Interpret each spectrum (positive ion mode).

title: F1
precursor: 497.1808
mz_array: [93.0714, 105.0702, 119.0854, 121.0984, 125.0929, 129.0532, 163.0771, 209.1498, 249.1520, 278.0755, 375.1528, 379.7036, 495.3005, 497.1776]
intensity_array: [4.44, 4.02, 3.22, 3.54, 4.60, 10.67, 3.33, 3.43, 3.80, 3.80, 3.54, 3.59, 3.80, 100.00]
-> Tentative composition C25H30NaO9+. This scan alone may not settle the call. tR 4.4 min.

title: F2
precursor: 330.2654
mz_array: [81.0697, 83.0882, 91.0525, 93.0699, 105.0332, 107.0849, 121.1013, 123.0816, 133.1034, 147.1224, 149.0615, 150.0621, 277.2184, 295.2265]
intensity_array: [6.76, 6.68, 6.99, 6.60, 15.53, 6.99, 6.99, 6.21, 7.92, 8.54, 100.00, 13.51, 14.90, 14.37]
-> The ion is C18H36NO4+. Some main peaks are unassigned, so the spectrum may be mixed. tR 4.5 min.

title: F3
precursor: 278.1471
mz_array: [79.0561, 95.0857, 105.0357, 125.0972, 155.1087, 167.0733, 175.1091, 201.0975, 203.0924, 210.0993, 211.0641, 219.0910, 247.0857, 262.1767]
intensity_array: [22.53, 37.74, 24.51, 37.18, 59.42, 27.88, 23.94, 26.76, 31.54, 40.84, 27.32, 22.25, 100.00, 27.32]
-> Fragments with one fitting formula: 95.0857 C7H11+. No confident formula. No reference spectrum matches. tR 3.3 min.

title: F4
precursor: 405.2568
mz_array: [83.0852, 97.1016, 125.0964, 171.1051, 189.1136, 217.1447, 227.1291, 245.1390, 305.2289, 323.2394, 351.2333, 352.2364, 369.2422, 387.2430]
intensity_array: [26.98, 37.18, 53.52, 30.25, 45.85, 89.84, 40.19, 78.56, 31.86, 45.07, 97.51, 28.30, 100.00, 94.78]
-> Fragments with one fitting formula: 125.0964 C8H13O+, 97.1016 C7H13+, 83.0852 C6H11+. No confident formula. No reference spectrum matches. tR 3.4 min.

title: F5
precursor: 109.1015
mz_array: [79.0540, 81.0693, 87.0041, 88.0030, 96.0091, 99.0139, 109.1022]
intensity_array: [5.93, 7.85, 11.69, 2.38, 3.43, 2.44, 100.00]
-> The ion is C8H13+. This scan alone may not settle the call. tR 3.7 min.

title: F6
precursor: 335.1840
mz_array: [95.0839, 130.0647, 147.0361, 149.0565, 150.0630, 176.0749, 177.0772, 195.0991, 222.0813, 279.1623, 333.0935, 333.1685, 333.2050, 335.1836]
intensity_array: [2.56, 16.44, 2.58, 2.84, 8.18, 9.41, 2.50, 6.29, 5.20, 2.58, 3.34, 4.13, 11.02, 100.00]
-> Tentative composition C17H28NaO5+. This ion alone may not settle the call. tR 3.3 min.

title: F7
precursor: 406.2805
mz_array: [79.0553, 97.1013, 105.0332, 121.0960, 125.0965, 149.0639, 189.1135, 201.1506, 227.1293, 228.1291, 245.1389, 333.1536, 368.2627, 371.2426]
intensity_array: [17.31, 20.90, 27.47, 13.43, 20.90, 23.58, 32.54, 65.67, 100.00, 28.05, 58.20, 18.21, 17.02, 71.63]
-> Tentative composition C20H40NO7+. This ion alone may not settle the call. tR 4.8 min.

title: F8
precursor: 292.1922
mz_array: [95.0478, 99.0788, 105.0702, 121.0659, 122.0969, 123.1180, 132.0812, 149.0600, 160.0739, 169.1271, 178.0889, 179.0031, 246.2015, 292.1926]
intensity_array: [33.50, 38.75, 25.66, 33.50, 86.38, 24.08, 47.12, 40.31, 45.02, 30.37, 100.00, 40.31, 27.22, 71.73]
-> Likely formula C17H25NO3 ([M+H]+, ion C17H26NO3+). Some main peaks are unassigned, so the spectrum may be mixed. tR 4.7 min.

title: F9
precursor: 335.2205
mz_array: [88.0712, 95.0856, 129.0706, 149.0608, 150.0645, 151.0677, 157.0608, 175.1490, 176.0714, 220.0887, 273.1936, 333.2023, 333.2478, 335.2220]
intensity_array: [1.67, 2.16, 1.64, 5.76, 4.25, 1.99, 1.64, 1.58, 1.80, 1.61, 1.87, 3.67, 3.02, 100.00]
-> Tentative composition C18H32NaO4+. tR 4.5 min.

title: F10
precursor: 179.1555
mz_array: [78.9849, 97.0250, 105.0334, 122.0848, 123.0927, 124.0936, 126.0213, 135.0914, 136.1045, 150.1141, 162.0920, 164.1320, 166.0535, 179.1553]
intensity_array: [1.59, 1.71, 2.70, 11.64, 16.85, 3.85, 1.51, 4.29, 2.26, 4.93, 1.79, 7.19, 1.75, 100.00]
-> Likely formula C11H18N2 ([M+H]+, ion C11H19N2+). Confidence 0.83. tR 4.1 min.
Chance of each structure for C11H18N2 [M+H]+: Cc1cnc(C)c(CCC(C)C)n1 0.20; N-butyl-2,6-dimethylpyridin-4-amine, CCCCNc1cc(C)nc(C)c1 0.04; CCC(C)c1cnc(C(C)C)cn1 0.04; other 0.72
Annotated peaks: m/z 179.1553 C11H19N2+ (precursor); m/z 164.1320 C10H16N2+•; m/z 135.0914 C8H11N2+ (C3H8 lost); m/z 123.0927 C7H11N2+ (C4H8 lost); m/z 122.0848 C7H10N2+•

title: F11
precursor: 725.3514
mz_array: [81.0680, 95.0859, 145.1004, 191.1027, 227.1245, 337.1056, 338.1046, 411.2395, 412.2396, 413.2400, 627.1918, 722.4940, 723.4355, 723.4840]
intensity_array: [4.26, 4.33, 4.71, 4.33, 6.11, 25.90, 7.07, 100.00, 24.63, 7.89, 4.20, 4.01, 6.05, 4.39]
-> Tentative composition C38H54NaO12+. Confidence 0.52. tR 4.8 min.
Annotated peaks: m/z 412.2396 C27H33NaO2+•; m/z 411.2395 C22H35O7+; m/z 337.1056 C18H18NaO5+; m/z 95.0859 C7H11+

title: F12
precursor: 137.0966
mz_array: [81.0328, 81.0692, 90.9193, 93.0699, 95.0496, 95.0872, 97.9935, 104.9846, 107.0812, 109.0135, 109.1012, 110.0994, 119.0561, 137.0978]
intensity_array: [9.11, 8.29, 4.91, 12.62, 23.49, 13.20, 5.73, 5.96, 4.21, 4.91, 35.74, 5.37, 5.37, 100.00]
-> The ion is C9H13O+. This scan alone may not settle the call. Confidence 0.98. tR 3.7 min.
Annotated peaks: m/z 137.0978 C9H13O+ (precursor); m/z 109.1012 C8H13+ (CO lost); m/z 95.0496 C6H7O+ (C3H6 lost); m/z 93.0699 C7H9+ (C2H4O lost); m/z 81.0692 C6H9+ (C3H4O lost); m/z 81.0328 C5H5O+ (C4H8 lost)

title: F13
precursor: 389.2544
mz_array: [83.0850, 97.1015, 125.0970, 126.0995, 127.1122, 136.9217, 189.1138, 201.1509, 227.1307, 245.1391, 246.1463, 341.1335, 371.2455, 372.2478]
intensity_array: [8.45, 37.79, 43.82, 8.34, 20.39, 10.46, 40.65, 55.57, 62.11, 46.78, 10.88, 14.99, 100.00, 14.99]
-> The ion is C20H37O7+. tR 4.8 min.

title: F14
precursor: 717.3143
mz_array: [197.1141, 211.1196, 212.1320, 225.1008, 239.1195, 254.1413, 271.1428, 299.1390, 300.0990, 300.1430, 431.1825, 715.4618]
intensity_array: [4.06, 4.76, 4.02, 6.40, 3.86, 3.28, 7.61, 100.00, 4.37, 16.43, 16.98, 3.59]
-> Tentative composition C38H45N4O10+. Confidence 0.58. tR 4.4 min.
Chance of each structure for C38H44N4O10 [M+H]+: C=CC1=C(C)C(=Cc2[nH]c(Cc3[nH]c(C=C4NC(=O)C(C)=C4C=C)c(C)c3CCC(=O)O)c(CCC(=O)OC3OCC(O)C(O)C3O)c2C)NC1=O 0.38; other 0.62
Annotated peaks: m/z 431.1825 C22H27N2O7+; m/z 300.0990 C15H14N3O4+; m/z 299.1390 C17H19N2O3+; m/z 211.1196 C9H15N4O2+; m/z 197.1141 C6H17N2O5+

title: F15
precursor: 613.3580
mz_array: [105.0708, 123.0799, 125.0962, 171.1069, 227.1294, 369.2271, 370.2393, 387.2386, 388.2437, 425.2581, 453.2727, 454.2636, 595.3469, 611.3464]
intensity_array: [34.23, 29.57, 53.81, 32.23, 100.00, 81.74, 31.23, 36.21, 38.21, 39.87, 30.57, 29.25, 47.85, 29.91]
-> Mass differences fit H2O to 595.3469. Fragments with one fitting formula: 105.0708 C8H9+. No confident formula. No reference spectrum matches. tR 4.7 min.

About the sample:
Organism: Homo sapiens
Mass spectrometer: maXis
Sample: recent antibiotic use: Never; extract: ethanol extraction; material: stool; clinical group: rotavirus vaccine non-responder
Study: CMI - UVA Fecal Metabolomics 10.11.2018
Tags: CMI, GNPS, Fecal, Metabolomics
